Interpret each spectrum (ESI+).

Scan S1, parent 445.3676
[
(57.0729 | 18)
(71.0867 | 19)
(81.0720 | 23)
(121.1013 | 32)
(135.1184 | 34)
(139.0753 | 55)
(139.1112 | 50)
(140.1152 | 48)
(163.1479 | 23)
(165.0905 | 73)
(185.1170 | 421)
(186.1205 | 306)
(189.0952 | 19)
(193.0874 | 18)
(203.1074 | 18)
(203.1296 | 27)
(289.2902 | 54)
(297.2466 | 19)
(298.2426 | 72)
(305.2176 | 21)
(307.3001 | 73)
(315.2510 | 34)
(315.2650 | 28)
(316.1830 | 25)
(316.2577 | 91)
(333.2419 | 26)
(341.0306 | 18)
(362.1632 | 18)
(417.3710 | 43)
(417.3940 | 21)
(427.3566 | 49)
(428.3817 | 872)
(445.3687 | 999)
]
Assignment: Best ion formula, uncertain: C29H49O3+. This scan alone may not settle the call. Elutes at 332 s.

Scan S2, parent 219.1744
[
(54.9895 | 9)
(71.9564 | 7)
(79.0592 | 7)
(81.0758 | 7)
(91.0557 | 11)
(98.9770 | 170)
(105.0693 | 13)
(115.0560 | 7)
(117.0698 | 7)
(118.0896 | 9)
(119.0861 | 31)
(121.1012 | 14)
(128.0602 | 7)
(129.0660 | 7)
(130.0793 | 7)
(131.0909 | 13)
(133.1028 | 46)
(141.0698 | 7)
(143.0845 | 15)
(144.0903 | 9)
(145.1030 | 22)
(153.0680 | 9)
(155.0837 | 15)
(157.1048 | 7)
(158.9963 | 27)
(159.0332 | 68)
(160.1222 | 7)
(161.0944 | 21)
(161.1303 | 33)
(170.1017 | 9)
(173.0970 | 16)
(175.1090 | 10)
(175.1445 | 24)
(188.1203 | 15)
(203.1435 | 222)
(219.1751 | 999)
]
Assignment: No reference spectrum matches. Formula: undetermined. By mass alone: 121.1012 C9H13+, 119.0861 C9H11+. Elutes at 340 s.

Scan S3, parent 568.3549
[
(327.0756 | 41)
(383.1385 | 144) <C22H24O4P+>
(439.2003 | 470)
(495.2656 | 387) <C30H40O4P+ (loss of C4H11N)>
(551.3256 | 999) <C34H48O4P+ (loss of NH3)>
(568.3530 | 137) <C34H51NO4P+ precursor>
]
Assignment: Ion C34H51NO4P+, likely [M+NH4]+ of C34H47O4P; structure open. Elutes at 337 s.
Candidates for C34H47O4P [M+NH4]+, with the chance of each: bis(2,4-ditert-butylphenyl) phenyl phosphate, CC(C)(C)c1ccc(OP(=O)(Oc2ccccc2)Oc2ccc(C(C)(C)C)cc2C(C)(C)C)c(C(C)(C)C)c1 22%; CC(C)(C)c1ccc(OP(=O)(Oc2ccc(C(C)(C)C)cc2)Oc2ccc(C(C)(C)C)cc2C(C)(C)C)cc1 (in silico) 12%; not listed 66%

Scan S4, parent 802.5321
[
(146.9805 | 6)
(219.1741 | 25) <C15H23O+>
(220.1773 | 11)
(597.4865 | 10)
(619.4675 | 111)
(703.5605 | 6)
(743.4595 | 130) <C41H69NaO8P+ (loss of C3H9N)>
(785.5353 | 5)
(802.5353 | 999) <C44H78NNaO8P+ precursor>
]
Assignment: Probably PC 36:5, C44H78NO8P, as [M+Na]+. Elutes at 346 s.

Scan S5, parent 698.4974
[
(119.0855 | 183) <C9H11+>
(337.2725 | 35)
(413.3281 | 22)
(547.4007 | 41) <C33H55O6+>
(561.3775 | 24)
(681.3597 | 20)
(681.4699 | 999) <C42H65O7+ (loss of NH3)>
(698.5003 | 529) <C42H68NO7+ precursor>
]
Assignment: Best ion formula, uncertain: C42H68NO7+. Elutes at 368 s.
Candidates for C42H64O7 [M+NH4]+, with the chance of each: CCCCCCCCCCCCCCCCCC(=O)OCC(O)C1OC(c2ccc(C)c(C)c2)OC2COC(c3ccc(C)c(C)c3)OC21 14%; not listed 86%

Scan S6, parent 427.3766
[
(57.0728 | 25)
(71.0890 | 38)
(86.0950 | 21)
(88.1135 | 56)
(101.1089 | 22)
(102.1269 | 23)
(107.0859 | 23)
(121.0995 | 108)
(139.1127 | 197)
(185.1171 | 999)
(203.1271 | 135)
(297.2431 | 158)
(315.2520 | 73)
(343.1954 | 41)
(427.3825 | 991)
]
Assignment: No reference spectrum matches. Ranked ion formulas (unconfirmed): C26H51O4+ (55% of fragment height). If right, neutral C26H50O4, [M+H]+. If C26H51O4+: assigned ions: 315.2520 C18H35O4+, 297.2431 C18H33O3+, 203.1271 C10H19O4+, 185.1171 C10H17O3+, 139.1127 C9H15O+. Elutes at 329 s.

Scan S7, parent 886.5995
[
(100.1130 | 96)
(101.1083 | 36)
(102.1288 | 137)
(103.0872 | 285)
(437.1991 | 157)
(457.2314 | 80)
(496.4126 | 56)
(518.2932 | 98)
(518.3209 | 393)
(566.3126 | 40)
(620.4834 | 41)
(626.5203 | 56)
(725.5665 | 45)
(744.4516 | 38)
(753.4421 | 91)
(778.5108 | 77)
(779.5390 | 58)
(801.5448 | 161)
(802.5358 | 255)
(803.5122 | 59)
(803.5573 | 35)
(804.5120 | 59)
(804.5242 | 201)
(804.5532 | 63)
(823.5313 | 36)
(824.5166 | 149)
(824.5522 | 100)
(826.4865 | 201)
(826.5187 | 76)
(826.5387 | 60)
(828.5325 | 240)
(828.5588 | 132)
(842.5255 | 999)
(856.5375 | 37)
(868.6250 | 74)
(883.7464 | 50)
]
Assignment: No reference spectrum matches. Formula: undetermined. By mass alone: 103.0872 C4H11N2O+, 102.1288 C6H16N+, 100.1130 C6H14N+. Elutes at 342 s.

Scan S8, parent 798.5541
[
(113.1333 | 21)
(149.0228 | 118) <C8H5O3+>
(167.0325 | 63) <C6H8NaO4+>
(184.0729 | 88)
(261.1471 | 45)
(279.1606 | 76) <C16H23O4+>
(391.2830 | 999)
(408.3133 | 34)
(549.4838 | 33)
(615.4966 | 38)
(738.5604 | 156) <C39H81NO9P+ (loss of C3HNa)>
(739.4687 | 54)
(739.4949 | 70)
(740.5778 | 35)
(751.5816 | 25)
(754.5452 | 21)
(767.5342 | 41)
(792.5546 | 21)
]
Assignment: Tentatively the lipid PC 34:1;O (C42H82NO9P, [M+Na]+). This scan alone may not settle the call. Elutes at 359 s.

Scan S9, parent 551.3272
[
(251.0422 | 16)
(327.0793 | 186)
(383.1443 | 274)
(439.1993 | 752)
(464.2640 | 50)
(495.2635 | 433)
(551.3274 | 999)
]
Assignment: Best ion formula, uncertain: C34H48O4P+. This ion alone may not settle the call. Elutes at 337 s.

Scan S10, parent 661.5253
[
(264.2680 | 76) <C18H34N+>
(280.2641 | 28)
(502.4981 | 313) <C34H64NO+>
(520.5081 | 901) <C34H66NO2+>
(600.4705 | 42)
(643.5156 | 121) <C36H72N2O5P+ (loss of H2O)>
(661.5280 | 999) <C36H74N2O6P+ precursor>
]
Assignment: Probably PE-Cer 34:1;O2, C36H73N2O6P, as [M+H]+. Elutes at 356 s.

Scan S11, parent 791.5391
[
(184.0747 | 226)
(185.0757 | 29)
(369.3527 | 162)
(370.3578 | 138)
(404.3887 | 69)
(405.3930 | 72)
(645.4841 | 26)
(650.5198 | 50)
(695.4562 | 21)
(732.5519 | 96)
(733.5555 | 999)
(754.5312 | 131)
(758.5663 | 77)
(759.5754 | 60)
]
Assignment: Best ion formula, uncertain: C43H78NNaO8P+. What was isolated is the M+1 isotope of that ion. Elutes at 362 s.

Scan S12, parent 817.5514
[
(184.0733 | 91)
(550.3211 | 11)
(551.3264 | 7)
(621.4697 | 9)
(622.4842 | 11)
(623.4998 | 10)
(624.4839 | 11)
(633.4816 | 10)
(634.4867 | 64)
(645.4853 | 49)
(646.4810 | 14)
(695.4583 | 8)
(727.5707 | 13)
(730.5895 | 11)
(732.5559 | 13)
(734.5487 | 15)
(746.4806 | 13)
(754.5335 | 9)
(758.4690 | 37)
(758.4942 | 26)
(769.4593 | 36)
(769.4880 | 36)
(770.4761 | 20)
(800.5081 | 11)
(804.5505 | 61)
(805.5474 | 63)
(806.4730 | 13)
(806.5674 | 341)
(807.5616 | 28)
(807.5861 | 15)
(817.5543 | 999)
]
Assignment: Best ion formula, uncertain: C45H80NNaO8P+. What was isolated is the M+1 isotope of that ion. Elutes at 359 s.

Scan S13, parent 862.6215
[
(264.2683 | 210) <C18H34N+>
(282.2791 | 23)
(490.4977 | 22)
(502.4949 | 133) <C34H64NO+>
(520.5081 | 857) <C34H66NO2+>
(538.5176 | 158) <C34H68NO3+>
(682.5599 | 42) <C40H76NO7+>
(804.5500 | 41) <C42H78NO13+ (loss of C4H10)>
(844.6124 | 999) <C46H86NO12+ (loss of H2O)>
(862.6219 | 999) <C46H88NO13+ precursor>
]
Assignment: Tentatively the lipid Hex2Cer 34:1;O2 (C46H87NO13, [M+H]+). Elutes at 352 s.

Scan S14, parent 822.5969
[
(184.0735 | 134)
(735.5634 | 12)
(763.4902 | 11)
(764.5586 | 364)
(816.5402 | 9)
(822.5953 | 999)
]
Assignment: Best ion formula, uncertain: C47H83NO8P+. Elutes at 362 s.

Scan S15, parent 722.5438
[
(184.0724 | 25)
(264.2676 | 6)
(280.2646 | 10) <C18H34NO+>
(346.0034 | 6)
(371.2579 | 5)
(462.7931 | 21)
(463.3040 | 6)
(502.4967 | 66)
(503.4981 | 8)
(520.5108 | 82)
(521.5131 | 13)
(631.0151 | 6)
(652.4465 | 7)
(682.4451 | 26)
(693.0129 | 67)
(693.5071 | 12)
(720.2288 | 6)
(722.5474 | 999) <C40H78NNaO6P+ precursor>
]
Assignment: Best ion formula, uncertain: C40H78NNaO6P+. This ion alone may not settle the call. Elutes at 348 s.

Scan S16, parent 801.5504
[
(203.1435 | 74) <C14H19O+>
(219.1741 | 999) <C15H23O+>
(566.3580 | 22)
(616.3365 | 21)
(672.3993 | 27)
(728.4627 | 107) <C44H62N3O6+ (loss of C4H11N)>
(784.5236 | 450) <C48H70N3O6+ (loss of NH3)>
(798.9901 | 26)
(801.5489 | 654) <C48H73N4O6+ precursor>
]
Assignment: Tentatively Irganox 3114, CC(C)(C)c1cc(Cn2c(=O)n(Cc3cc(C(C)(C)C)c(O)c(C(C)(C)C)c3)c(=O)n(Cc3cc(C(C)(C)C)c(O)c(C(C)(C)C)c3)c2=O)cc(C(C)(C)C)c1O (C48H69N3O6, [M+NH4]+). Likely class: Benzene and substituted derivatives. Elutes at 337 s.
Candidates for C48H69N3O6 [M+NH4]+, with the chance of each: Irganox 3114, CC(C)(C)c1cc(Cn2c(=O)n(Cc3cc(C(C)(C)C)c(O)c(C(C)(C)C)c3)c(=O)n(Cc3cc(C(C)(C)C)c(O)c(C(C)(C)C)c3)c2=O)cc(C(C)(C)C)c1O 66%; not listed 34%

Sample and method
Sample origin: Homo sapiens
Study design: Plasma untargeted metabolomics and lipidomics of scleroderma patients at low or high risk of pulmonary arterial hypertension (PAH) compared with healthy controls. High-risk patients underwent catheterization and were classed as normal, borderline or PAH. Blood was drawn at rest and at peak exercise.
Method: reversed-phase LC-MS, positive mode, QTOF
Clinical group: healthy control
Treatment: rest
Material: plasma
Study: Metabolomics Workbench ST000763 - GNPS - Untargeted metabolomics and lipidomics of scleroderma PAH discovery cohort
